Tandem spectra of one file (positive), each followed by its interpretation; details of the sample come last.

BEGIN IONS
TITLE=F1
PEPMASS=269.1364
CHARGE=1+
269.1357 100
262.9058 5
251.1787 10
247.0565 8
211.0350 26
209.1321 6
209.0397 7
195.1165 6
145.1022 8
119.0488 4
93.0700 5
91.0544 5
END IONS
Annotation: Best ion formula, uncertain: C12H22NaO5+. This spectrum alone may not be enough to confirm it. It comes off at 2.6 min.

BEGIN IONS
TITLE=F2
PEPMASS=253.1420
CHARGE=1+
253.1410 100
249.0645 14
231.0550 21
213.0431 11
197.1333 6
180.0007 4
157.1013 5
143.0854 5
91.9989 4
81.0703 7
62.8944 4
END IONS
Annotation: Fragments with one fitting formula: 81.0703 C6H9+. No formula scored well. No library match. It comes off at 2.7 min.

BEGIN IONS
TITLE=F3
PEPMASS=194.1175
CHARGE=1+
194.1177 100 precursor
166.1225 3 C10H16NO+ (CO lost)
147.1159 3
138.1275 4 C9H16N+ (C2O2 lost)
135.1169 7 C10H15+ (CHNO2 lost)
135.0442 51 C8H7O2+ (C3H9N lost)
133.1012 6 C10H13+ (CH3NO2 lost)
124.1126 2 C8H14N+ (C3H2O2 lost)
123.0920 7
107.0862 2 C8H11+ (C3H5NO2 lost)
107.0498 3 C7H7O+ (C4H9NO lost)
93.0703 3 C7H9+ (C4H7NO2 lost)
79.0548 2 C6H7+ (C5H9NO2 lost)
58.0660 15 C3H8N+ (C8H8O2 lost)
END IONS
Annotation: [M]+ of C11H16NO2; best candidate, uncertain: (4-carboxyphenyl)methyl-trimethylazanium, C[N+](C)(C)Cc1ccc(C(=O)O)cc1. It comes off at 2.7 min.
Ranked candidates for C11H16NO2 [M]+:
- 52% (4-carboxyphenyl)methyl-trimethylazanium, C[N+](C)(C)Cc1ccc(C(=O)O)cc1
- 6% (3-carboxyphenyl)methyl-trimethylazanium, C[N+](C)(C)Cc1cccc(C(=O)O)c1
- 42% none of these

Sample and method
Sample origin: Rattus norvegicus
MS platform: Q Exactive
Study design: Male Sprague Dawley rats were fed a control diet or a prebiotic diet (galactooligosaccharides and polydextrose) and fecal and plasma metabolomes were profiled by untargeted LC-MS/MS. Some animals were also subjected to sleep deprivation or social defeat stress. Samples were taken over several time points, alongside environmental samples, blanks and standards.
Treatment: prebiotic diet (GOS and polydextrose)
Method: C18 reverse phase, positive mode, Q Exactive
Strain: Sprague Dawley
Sleep: sleep deprivation
Latitude and longitude as deposited: 42.06 N, 87.67 W
Material: feces
Time: time point 3
Extract: methanol-water methanol-water (1:1)
Dataset: ONR Primary - Stool and Plasma
Tags: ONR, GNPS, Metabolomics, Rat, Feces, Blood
